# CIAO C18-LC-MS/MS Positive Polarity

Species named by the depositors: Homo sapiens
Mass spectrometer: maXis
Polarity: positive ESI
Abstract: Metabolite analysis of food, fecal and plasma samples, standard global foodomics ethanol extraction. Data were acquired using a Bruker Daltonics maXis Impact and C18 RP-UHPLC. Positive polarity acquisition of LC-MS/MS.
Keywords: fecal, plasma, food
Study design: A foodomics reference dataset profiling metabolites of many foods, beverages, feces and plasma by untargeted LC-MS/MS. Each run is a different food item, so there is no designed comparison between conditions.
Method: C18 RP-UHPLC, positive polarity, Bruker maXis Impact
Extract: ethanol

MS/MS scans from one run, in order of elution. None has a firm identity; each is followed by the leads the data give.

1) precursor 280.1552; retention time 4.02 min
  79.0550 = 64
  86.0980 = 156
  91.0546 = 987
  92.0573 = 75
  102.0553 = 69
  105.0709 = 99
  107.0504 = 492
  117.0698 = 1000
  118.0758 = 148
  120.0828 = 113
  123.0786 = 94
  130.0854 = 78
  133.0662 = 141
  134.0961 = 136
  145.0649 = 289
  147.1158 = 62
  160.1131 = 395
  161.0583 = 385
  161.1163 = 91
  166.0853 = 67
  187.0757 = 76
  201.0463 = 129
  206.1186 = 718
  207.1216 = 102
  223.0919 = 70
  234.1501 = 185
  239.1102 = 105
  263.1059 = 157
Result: Ranked ion formulas (unconfirmed): C15H22NO4+ (38% of fragment height). If right, neutral C15H21NO4, [M+H]+. Under C15H22NO4+: peaks explained: 234.1501 C14H20NO2+, 206.1186 C12H16NO2+, 187.0757 C12H11O2+, 160.1131 C11H14N+, 145.0649 C10H9O+, 134.0961 C9H12N+, 117.0698 C9H9+, 105.0709 C8H9+, 102.0553 C4H8NO2+, 91.0546 C7H7+, 79.0550 C6H7+. Losses from the precursor: CH2O2 to 234.1501.

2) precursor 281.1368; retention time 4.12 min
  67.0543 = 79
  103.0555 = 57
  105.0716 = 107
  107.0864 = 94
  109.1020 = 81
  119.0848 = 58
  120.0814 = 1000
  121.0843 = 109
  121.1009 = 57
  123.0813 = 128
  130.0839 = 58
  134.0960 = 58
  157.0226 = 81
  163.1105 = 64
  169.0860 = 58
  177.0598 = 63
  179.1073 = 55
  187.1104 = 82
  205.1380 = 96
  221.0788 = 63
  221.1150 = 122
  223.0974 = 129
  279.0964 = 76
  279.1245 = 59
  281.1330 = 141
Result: Losses from the precursor: C2H4O2 to 221.1150. Fragments with one fitting formula: 120.0814 C8H10N+, 109.1020 C8H13+, 67.0543 C5H7+.

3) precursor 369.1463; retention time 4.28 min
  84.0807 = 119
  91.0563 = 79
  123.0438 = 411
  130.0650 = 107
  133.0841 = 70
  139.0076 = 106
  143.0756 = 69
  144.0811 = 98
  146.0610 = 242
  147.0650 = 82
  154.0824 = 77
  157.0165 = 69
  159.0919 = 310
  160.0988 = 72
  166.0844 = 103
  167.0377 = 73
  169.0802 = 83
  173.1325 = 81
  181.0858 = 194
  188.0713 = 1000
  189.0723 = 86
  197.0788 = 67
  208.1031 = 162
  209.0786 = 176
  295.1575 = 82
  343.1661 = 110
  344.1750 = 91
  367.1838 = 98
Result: Fragments with one fitting formula: 173.1325 C13H17+, 159.0919 C10H11N2+, 144.0811 C10H10N+, 130.0650 C9H8N+, 84.0807 C5H10N+.

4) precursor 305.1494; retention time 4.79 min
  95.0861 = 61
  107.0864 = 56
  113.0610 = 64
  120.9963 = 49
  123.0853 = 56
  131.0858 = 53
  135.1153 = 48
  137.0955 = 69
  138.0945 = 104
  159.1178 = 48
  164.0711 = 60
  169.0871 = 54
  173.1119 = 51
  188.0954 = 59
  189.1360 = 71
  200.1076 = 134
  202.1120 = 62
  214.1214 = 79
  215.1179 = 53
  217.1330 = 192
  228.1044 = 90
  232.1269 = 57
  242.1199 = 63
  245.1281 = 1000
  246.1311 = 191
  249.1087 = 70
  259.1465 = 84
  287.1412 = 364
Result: Losses from the precursor: C2H4O2 to 245.1281. Fragments with one fitting formula: 131.0858 C10H11+, 95.0861 C7H11+.

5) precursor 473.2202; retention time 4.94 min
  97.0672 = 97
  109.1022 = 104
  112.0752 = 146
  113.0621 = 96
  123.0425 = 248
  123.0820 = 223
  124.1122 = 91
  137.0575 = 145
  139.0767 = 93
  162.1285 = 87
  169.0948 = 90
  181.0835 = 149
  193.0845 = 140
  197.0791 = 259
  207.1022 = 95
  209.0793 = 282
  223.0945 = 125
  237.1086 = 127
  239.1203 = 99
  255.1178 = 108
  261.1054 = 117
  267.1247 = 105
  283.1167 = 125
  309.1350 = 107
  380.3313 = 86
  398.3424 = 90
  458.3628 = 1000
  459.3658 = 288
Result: Fragments with one fitting formula: 162.1285 C11H16N+, 124.1122 C8H14N+.

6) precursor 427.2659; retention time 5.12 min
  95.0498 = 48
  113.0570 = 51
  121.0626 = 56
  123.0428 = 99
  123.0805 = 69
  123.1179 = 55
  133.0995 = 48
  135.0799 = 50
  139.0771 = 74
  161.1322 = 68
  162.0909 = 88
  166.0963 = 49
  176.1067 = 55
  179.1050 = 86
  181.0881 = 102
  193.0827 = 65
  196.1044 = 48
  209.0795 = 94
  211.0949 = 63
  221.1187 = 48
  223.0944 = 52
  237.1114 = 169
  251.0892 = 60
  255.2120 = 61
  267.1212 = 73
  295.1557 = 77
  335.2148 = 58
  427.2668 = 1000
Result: Fragments with one fitting formula: 95.0498 C6H7O+.

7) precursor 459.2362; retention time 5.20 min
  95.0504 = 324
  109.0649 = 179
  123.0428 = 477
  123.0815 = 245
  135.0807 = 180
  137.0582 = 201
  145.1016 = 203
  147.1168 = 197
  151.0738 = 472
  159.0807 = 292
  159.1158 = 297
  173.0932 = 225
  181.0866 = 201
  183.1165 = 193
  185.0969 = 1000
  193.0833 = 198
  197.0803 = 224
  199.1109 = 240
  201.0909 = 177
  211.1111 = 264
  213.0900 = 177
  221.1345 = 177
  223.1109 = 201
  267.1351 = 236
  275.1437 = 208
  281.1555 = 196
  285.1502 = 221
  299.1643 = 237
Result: Ion formula probably C24H36NaO7+. Confidence 0.54.
Peak formulas, by exact mass: 299.1643: C19H23O3+ (C5H13NaO4 lost); 213.0900: C12H14NaO2+; 201.0909: C13H13O2+; 197.0803: C10H13O4+; 193.0833: C9H14NaO3+; 185.0969: C13H13O+; 183.1165: C14H15+; 181.0866: C10H13O3+; 173.0932: C10H14NaO+; 159.0807: C11H11O+; 151.0738: C7H12NaO2+; 147.1168: C11H15+; 145.1016: C11H13+; 137.0582: C6H10NaO2+; 135.0807: C9H11O+; 109.0649: C7H9O+

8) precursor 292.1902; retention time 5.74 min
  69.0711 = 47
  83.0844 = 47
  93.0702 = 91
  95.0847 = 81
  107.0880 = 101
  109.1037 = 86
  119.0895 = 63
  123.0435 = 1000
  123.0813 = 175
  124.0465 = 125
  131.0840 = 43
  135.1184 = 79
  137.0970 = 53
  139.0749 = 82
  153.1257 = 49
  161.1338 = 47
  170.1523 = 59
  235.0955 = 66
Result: Fragments with one fitting formula: 93.0702 C7H9+.
